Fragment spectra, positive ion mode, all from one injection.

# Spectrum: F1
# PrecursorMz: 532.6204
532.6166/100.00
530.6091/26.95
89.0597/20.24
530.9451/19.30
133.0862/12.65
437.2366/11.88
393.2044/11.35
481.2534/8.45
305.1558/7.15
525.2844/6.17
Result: Small ions: 89.0597 C4H9O2+. Commonly read as 89.0597 (polyethylene glycol unit), though other structures fit. Formula: undetermined. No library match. Retention time: 4.2 min.

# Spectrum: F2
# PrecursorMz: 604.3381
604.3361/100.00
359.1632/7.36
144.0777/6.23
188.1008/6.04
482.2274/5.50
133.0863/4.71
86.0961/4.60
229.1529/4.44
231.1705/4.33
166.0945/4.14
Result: Small ions: 86.0961 C5H12N+. Commonly read as 86.0961 (leucine or isoleucine immonium), though other structures fit. Formula: undetermined. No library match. Retention time: 4.2 min.

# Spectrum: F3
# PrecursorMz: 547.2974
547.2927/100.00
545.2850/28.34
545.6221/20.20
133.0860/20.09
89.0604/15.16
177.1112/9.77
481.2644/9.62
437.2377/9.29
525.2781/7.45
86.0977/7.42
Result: Small ions: 89.0604 C4H9O2+, 86.0977 C5H12N+. Commonly read as 89.0604 (polyethylene glycol unit), 86.0977 (leucine or isoleucine immonium), though other structures fit. Formula: undetermined. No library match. Retention time: 4.2 min.

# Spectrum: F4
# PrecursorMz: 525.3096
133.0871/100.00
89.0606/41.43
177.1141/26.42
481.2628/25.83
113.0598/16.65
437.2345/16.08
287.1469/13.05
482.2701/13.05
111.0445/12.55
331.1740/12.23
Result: Small ions: 89.0606 C4H9O2+. Commonly read as 89.0606 (polyethylene glycol unit), though other structures fit. Formula: undetermined. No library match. Retention time: 4.2 min.

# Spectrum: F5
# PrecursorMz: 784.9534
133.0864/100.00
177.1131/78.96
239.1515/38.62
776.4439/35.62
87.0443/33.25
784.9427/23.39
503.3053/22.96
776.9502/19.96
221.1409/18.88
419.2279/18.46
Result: Small ions: 87.0443 C4H7O2+. Formula: undetermined. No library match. Retention time: 4.2 min.

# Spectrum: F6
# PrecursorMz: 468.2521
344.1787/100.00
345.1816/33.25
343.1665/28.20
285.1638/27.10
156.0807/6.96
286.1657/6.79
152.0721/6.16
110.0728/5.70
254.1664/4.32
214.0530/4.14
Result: Small ions: 156.0807 C11H10N+, 152.0721 C8H10NO2+. Formula candidates: C26H34N3O5+ 0.38. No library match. Retention time: 4.2 min.

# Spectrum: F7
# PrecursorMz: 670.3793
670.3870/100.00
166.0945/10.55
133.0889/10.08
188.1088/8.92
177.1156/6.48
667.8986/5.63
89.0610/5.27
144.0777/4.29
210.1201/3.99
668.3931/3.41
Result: Small ions: 89.0610 C4H9O2+. Commonly read as 89.0610 (polyethylene glycol unit), though other structures fit. Formula: undetermined. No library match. Retention time: 4.2 min.

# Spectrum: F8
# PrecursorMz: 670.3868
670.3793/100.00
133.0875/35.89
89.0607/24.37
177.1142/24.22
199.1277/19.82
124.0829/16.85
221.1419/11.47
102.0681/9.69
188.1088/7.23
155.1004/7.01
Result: Small ions: 89.0607 C4H9O2+. Commonly read as 89.0607 (polyethylene glycol unit), though other structures fit. Formula: undetermined. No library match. Retention time: 4.2 min.

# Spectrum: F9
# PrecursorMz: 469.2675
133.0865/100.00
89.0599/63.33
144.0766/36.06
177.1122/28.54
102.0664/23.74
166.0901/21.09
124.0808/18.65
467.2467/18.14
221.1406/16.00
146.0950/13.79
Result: Small ions: 144.0766 C5H10N3O2+, 89.0599 C4H9O2+. Commonly read as 89.0599 (polyethylene glycol unit), though other structures fit. Formula: undetermined. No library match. Retention time: 4.3 min.

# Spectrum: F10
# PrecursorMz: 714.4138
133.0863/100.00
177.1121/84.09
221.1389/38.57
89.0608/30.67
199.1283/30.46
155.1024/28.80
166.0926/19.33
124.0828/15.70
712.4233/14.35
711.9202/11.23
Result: Small ions: 89.0608 C4H9O2+. Commonly read as 89.0608 (polyethylene glycol unit), though other structures fit. Formula: undetermined. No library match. Retention time: 4.3 min.

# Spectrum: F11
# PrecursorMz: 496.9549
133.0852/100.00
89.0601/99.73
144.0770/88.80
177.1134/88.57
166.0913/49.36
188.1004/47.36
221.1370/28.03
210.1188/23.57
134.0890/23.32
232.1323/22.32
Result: Small ions: 89.0601 C4H9O2+. Commonly read as 89.0601 (polyethylene glycol unit), though other structures fit. Formula: undetermined. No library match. Retention time: 4.3 min.

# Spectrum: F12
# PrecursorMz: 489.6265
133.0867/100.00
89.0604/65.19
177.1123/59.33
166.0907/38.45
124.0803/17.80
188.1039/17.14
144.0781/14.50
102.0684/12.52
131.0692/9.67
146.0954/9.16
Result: Small ions: 89.0604 C4H9O2+. Commonly read as 89.0604 (polyethylene glycol unit), though other structures fit. Formula: undetermined. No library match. Retention time: 4.3 min.

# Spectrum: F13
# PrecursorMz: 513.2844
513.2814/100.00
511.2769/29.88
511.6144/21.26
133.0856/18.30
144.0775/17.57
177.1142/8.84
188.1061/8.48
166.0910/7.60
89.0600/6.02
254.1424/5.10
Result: Small ions: 89.0600 C4H9O2+. Commonly read as 89.0600 (polyethylene glycol unit), though other structures fit. Formula: undetermined. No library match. Retention time: 4.3 min.

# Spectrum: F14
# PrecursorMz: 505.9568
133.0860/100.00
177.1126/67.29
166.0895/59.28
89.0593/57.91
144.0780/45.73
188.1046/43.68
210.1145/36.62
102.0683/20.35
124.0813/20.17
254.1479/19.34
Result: Small ions: 89.0593 C4H9O2+. Commonly read as 89.0593 (polyethylene glycol unit), though other structures fit. Formula: undetermined. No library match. Retention time: 4.3 min.

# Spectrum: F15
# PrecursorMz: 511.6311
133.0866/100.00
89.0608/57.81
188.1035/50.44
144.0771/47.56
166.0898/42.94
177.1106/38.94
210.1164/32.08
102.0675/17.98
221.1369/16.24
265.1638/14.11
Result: Small ions: 89.0608 C4H9O2+. Commonly read as 89.0608 (polyethylene glycol unit), though other structures fit. Formula: undetermined. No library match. Retention time: 4.3 min.

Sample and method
Organism or sample type: Homo sapiens
Mass spectrometer: maXis
Material: feces
Clinical group: Crohn's disease
Project: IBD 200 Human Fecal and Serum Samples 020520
Keywords: human, fecal, IBD
Repository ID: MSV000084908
